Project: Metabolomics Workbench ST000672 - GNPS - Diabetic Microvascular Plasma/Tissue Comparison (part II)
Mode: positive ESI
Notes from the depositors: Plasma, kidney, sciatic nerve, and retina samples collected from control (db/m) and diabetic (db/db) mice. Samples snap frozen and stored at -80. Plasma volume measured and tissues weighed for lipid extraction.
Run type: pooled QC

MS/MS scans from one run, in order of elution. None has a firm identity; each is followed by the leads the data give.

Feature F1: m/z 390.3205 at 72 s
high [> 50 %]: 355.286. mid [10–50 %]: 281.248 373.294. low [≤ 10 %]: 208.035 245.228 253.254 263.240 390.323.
C21H44NO5+; most likely C21H40O5 as [M+NH4]+. No structure assigned.
Assigned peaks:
281.248 C18H33O2+
355.286 C21H39O4+
373.294 C21H41O5+
390.323 C21H44NO5+ precursor

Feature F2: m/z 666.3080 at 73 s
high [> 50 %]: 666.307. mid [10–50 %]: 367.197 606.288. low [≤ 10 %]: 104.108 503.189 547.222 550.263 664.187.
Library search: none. Candidate ion formulas, none certain: C40H44NO8+, score 0.15. Neutral losses: C2H4O2 to 606.288. Low-mass fragments fit 104.108 C5H14NO+.

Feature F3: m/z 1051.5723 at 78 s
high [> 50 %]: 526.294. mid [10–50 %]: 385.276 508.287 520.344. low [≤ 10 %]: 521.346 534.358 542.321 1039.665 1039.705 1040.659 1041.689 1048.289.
Tentative composition C54H89N2O14P2+. Another ion of the same compound would help confirm this.

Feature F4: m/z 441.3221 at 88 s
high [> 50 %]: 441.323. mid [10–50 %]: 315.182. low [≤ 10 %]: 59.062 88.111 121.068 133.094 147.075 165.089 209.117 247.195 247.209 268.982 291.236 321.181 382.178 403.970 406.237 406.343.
Tentative composition C25H45O6+. Another ion of the same compound would help confirm this.

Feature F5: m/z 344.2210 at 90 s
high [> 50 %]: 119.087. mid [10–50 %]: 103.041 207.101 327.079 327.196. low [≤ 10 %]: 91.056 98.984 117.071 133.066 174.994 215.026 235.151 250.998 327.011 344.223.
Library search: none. Candidate ion formulas, none certain: C19H31NNaO3+, score 0.11. Neutral losses: NH3 to 327.196. Low-mass fragments fit 119.087 C9H11+.

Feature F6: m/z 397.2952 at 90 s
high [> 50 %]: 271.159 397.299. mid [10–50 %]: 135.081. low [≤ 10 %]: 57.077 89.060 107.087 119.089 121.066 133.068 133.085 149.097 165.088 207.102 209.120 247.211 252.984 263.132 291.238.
Ion formula C23H41O5+; adduct and structure open. This scan alone may not settle the call.

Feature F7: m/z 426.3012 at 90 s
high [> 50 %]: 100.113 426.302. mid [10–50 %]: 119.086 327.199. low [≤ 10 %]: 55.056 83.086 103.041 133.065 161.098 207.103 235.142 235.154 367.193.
Tentative composition C27H40NO3+.
Assigned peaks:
83.086 C6H11+
100.113 C6H14N+
103.041 C7H5N+•
119.086 C9H11+
207.103 C12H15O3+
426.302 C27H40NO3+ precursor

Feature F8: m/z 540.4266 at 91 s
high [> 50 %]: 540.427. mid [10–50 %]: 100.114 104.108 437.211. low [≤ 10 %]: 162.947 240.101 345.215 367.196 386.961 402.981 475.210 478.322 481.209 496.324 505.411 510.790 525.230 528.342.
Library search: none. No confident formula. Low-mass fragments fit 104.108 C5H14NO+, 100.114 C6H14N+.

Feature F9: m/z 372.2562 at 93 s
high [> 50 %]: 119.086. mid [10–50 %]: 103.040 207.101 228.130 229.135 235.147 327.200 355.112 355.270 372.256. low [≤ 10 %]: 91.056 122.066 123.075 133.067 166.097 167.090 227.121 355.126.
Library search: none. Candidate ion formulas, none certain: C20H38NO3S+, score 0.18. Neutral losses: C2H7N to 327.200. Low-mass fragments fit 119.086 C9H11+, 103.040 C4H7O3+.

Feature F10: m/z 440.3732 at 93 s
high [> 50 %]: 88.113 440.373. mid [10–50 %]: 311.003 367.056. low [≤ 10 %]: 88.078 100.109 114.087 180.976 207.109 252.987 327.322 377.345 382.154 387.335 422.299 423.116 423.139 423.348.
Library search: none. Candidate ion formulas, none certain: C26H50NO4+, score 0.55. If C26H50NO4+: fragments: 423.348 C26H47O4+, 377.345 C25H45O2+, 88.113 C5H14N+.

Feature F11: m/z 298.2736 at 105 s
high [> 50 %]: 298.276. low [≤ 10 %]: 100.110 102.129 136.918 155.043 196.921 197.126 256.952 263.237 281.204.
Tentative composition C18H36NO2+. This scan alone may not settle the call.

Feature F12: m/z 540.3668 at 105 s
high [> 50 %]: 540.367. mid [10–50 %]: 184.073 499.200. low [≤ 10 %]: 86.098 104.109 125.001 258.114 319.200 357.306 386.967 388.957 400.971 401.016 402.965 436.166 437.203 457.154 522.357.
Tentative composition C26H55NO8P+. Another ion of the same compound would help confirm this.

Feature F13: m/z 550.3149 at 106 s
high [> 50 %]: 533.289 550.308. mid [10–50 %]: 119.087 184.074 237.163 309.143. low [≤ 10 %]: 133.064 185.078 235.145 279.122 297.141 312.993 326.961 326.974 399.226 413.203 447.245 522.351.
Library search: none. No confident formula. Neutral losses: NH3 to 533.289. Low-mass fragments fit 119.087 C9H11+.

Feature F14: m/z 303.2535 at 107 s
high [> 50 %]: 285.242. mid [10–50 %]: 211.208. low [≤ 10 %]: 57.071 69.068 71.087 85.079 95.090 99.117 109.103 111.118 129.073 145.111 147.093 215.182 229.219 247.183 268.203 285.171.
Ion formula C17H35O4+; adduct and structure open. This scan alone may not settle the call.

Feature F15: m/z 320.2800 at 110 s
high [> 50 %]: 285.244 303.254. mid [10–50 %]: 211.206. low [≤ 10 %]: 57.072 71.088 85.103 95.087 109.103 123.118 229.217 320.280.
Likely the lipid MG 14:0 (C17H34O4, [M+NH4]+).
Assigned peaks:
211.206 C14H27O+
229.217 C14H29O2+
285.244 C17H33O3+
303.254 C17H35O4+
320.280 C17H38NO4+ precursor
